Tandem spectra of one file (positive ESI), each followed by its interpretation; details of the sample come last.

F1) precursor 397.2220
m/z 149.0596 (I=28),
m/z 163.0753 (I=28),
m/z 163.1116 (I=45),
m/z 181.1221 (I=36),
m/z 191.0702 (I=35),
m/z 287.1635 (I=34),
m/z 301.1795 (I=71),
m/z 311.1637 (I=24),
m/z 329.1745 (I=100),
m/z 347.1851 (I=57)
Likely formula C21H32O7 ([M+H]+, ion C21H33O7+). Observed at 5.3 min.

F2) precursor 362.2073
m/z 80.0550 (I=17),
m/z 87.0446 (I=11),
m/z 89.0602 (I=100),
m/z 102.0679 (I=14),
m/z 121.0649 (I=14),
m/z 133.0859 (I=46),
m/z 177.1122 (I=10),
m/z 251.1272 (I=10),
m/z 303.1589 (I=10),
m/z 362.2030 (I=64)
By mass alone: 121.0649 C8H9O+, 89.0602 C4H9O2+, 87.0446 C4H7O2+. Possible markers: 89.0602 (polyethylene glycol unit). Ranked ion formulas (unconfirmed): C19H28N3O4+, score 0.46. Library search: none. Observed at 5.0 min.

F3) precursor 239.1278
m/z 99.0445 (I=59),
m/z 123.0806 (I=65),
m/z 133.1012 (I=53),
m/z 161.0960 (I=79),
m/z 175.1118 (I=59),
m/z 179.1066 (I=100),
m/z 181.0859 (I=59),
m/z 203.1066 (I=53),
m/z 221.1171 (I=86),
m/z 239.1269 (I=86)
Mass differences fit H2O to 221.1171, 2 H2O to 203.1066, C2H4O2 to 179.1066, CH2O2 + H2O to 175.1118. By mass alone: 99.0445 C5H7O2+. No formula scored well. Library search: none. Observed at 5.2 min.

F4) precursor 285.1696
m/z 95.0860 (I=55) C7H11+ (C8H14O5 lost),
m/z 97.0652 (I=47) C6H9O+ (C9H16O4 lost),
m/z 113.0964 (I=38) C7H13O+ (C8H12O4 lost),
m/z 135.1168 (I=58) C10H15+ (C5H10O5 lost),
m/z 137.0960 (I=69),
m/z 155.1065 (I=100) C9H15O2+ (C6H10O3 lost),
m/z 189.1273 (I=33) C13H17O+ (C2H8O4 lost),
m/z 231.1377 (I=57) C15H19O2+ (3 H2O lost),
m/z 249.1483 (I=75),
m/z 267.1589 (I=100)
Likely formula C15H24O5 ([M+H]+, ion C15H25O5+). Confidence 0.87. Observed at 5.0 min.

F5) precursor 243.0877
m/z 97.0652 (I=2),
m/z 123.0805 (I=2),
m/z 139.0752 (I=3),
m/z 165.0910 (I=2),
m/z 172.0867 (I=19) C10H10N3+ (C2HNO2 lost),
m/z 198.0659 (I=3) C11H8N3O+ (CH3NO lost),
m/z 200.0817 (I=3) C11H10N3O+ (HNCO lost),
m/z 216.0766 (I=18) C11H10N3O2+ (HCN lost),
m/z 218.0924 (I=2),
m/z 243.0874 (I=100) precursor
[M+H]+ of C12H10N4O2; probably lumichrome, Cc1cc2nc3[nH]c(=O)[nH]c(=O)c3nc2cc1C or a near isomer. Likely class: Pteridines and derivatives. Confidence 0.89. Observed at 5.2 min.
Chance of each structure for C12H10N4O2 [M+H]+: lumichrome, Cc1cc2nc3[nH]c(=O)[nH]c(=O)c3nc2cc1C, p=0.37; 8,9-dimethyl-1H-pyrimido[5,4-c]cinnoline-2,4-dione, Cc1cc2nnc3c(=O)[nH]c(=O)[nH]c3c2cc1C, p=0.07; other, p=0.56

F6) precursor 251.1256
m/z 123.0807 (I=7),
m/z 145.1012 (I=6),
m/z 149.0962 (I=6) C10H13O+ (C2H7NaO3 lost),
m/z 163.1098 (I=23) C9H16NaO+ (C3H4O3 lost),
m/z 189.1258 (I=6) C11H18NaO+ (CH2O3 lost),
m/z 191.1064 (I=9) C12H15O2+ (H5NaO2 lost),
m/z 205.1209 (I=16) C11H18NaO2+ (CH2O2 lost),
m/z 209.1172 (I=10) C12H17O3+ (H3NaO lost),
m/z 233.1158 (I=18) C12H18NaO3+ (H2O lost),
m/z 251.1258 (I=100) precursor
Likely formula C12H20O4 ([M+Na]+, ion C12H20NaO4+). Confidence 0.79. Observed at 5.1 min.

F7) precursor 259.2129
m/z 84.0449 (I=12) C4H6NO+ (C8H21N3O lost),
m/z 86.0969 (I=4),
m/z 97.1015 (I=7) C7H13+ (C5H14N4O2 lost),
m/z 114.0664 (I=93) C4H8N3O+ (C8H19NO lost),
m/z 114.1279 (I=26) C7H16N+ (C5H11N3O2 lost),
m/z 168.1381 (I=100) C10H18NO+ (C2H9N3O lost),
m/z 200.1643 (I=34) C11H22NO2+ (CH5N3 lost),
m/z 210.1599 (I=41) C11H20N3O+ (CH7NO lost),
m/z 242.1860 (I=9),
m/z 259.2125 (I=79) precursor
Likely formula C12H26N4O2 ([M+H]+, ion C12H27N4O2+). Confidence 0.85. Observed at 5.1 min.

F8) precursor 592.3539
m/z 87.0446 (I=12) C4H7O2+,
m/z 89.0602 (I=100) C4H9O2+,
m/z 117.0549 (I=19) C5H9O3+,
m/z 117.0911 (I=3),
m/z 131.0703 (I=4),
m/z 133.0860 (I=67),
m/z 161.0811 (I=4),
m/z 177.1122 (I=16) C8H17O4+,
m/z 205.1071 (I=10) C9H17O5+,
m/z 547.3317 (I=3)
Likely formula C25H50O14 ([M+NH4]+, ion C25H54NO14+). Confidence 0.85. Observed at 5.0 min.
Chance of each structure for C25H50O14 [M+NH4]+: O=C(O)CCOCCOCCOCCOCCOCCOCCOCCOCCOCCOCCOCCO, p=0.13; O=COCCOCCOCCOCCOCCOCCOCCOCCOCCOCCOCCOCCO (in silico), p=0.12; COC(=O)COCCOCCOCCOCCOCCOCCOCCOCCOCCOCCOCCO, p=0.09; other, p=0.66

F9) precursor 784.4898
m/z 87.0446 (I=22) C4H7O2+,
m/z 89.0602 (I=100) C4H9O2+,
m/z 117.0911 (I=3),
m/z 131.0703 (I=5) C6H11O3+,
m/z 133.0859 (I=60),
m/z 175.0964 (I=3),
m/z 177.1120 (I=12) C8H17O4+
Likely HO-PEG17-OH, OCCOCCOCCOCCOCCOCCOCCOCCOCCOCCOCCOCCOCCOCCOCCOCCOCCO (C34H70O18, [M+NH4]+). Likely class: Organooxygen compounds. Confidence 0.87. Observed at 5.1 min.
Chance of each structure for C34H70O18 [M+NH4]+: HO-PEG17-OH, OCCOCCOCCOCCOCCOCCOCCOCCOCCOCCOCCOCCOCCOCCOCCOCCOCCO, p=0.87; other, p=0.13

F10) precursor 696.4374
m/z 87.0446 (I=17) C4H7O2+,
m/z 89.0602 (I=100) C4H9O2+,
m/z 117.0911 (I=2),
m/z 131.0704 (I=5) C6H11O3+,
m/z 133.0860 (I=61),
m/z 175.0966 (I=3),
m/z 177.1121 (I=14) C8H17O4+,
m/z 679.4120 (I=2)
Likely HO-PEG15-OH, OCCOCCOCCOCCOCCOCCOCCOCCOCCOCCOCCOCCOCCOCCOCCO (C30H62O16, [M+NH4]+). Likely class: Organooxygen compounds. Confidence 0.89. Observed at 5.0 min.
Chance of each structure for C30H62O16 [M+NH4]+: HO-PEG15-OH, OCCOCCOCCOCCOCCOCCOCCOCCOCCOCCOCCOCCOCCOCCOCCO, p=0.89; other, p=0.11

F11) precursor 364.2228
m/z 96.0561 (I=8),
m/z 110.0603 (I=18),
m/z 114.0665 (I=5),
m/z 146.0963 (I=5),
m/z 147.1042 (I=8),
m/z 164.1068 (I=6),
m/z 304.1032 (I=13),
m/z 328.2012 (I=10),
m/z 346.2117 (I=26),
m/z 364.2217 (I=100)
By mass alone: 114.0665 C4H8N3O+, 110.0603 C6H8NO+, 96.0561 C4H6N3+. No formula scored well. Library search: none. Observed at 5.0 min.

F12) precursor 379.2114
m/z 149.0597 (I=39) C9H9O2+,
m/z 163.0753 (I=38) C10H11O2+,
m/z 163.1117 (I=41) C11H15O+,
m/z 191.0701 (I=45) C11H11O3+ (C10H20O3 lost),
m/z 269.1533 (I=39),
m/z 283.1692 (I=34) C19H23O2+ (C2H8O4 lost),
m/z 287.1636 (I=49),
m/z 301.1790 (I=72),
m/z 329.1746 (I=100),
m/z 347.1860 (I=46) C20H27O5+ (CH4O lost)
Likely formula C21H30O6 ([M+H]+, ion C21H31O6+). Confidence 0.85. Observed at 5.3 min.

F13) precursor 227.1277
m/z 107.0858 (I=16) C8H11+ (C4H8O4 lost),
m/z 109.0650 (I=36) C7H9O+ (C5H10O3 lost),
m/z 121.1013 (I=44),
m/z 123.0805 (I=100),
m/z 135.0804 (I=18),
m/z 149.0960 (I=43) C10H13O+ (C2H6O3 lost),
m/z 163.1116 (I=23) C11H15O+ (CH2O2 + H2O lost),
m/z 167.1065 (I=18) C10H15O2+ (C2H4O2 lost),
m/z 169.0858 (I=48) C9H13O3+ (C3H6O lost),
m/z 191.1064 (I=22) C12H15O2+ (2 H2O lost)
Likely formula C12H18O4 ([M+H]+, ion C12H19O4+). Confidence 0.86. Observed at 4.9 min.

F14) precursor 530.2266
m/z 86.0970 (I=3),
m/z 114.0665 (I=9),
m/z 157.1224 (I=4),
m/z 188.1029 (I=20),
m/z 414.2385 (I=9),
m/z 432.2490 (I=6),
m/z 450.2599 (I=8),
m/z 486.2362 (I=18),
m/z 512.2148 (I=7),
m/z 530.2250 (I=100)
By mass alone: 157.1224 C9H17O2+, 114.0665 C4H8N3O+, 86.0970 C5H12N+. Possible markers: 86.0970 (leucine or isoleucine immonium). No formula scored well. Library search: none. Observed at 5.3 min.

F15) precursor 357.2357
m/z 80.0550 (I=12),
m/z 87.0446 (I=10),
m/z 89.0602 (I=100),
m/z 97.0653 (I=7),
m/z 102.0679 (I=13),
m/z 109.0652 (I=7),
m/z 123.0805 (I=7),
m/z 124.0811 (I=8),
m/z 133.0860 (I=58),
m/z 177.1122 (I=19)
By mass alone: 109.0652 C7H9O+, 97.0653 C6H9O+, 89.0602 C4H9O2+, 87.0446 C4H7O2+. Possible markers: 89.0602 (polyethylene glycol unit). No formula scored well. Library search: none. Observed at 5.0 min.

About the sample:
Source given for the study: environmental samples
Mass spectrometer: Q Exactive
Extract: PPL solid-phase extraction
Material: seawater dissolved organic matter
Data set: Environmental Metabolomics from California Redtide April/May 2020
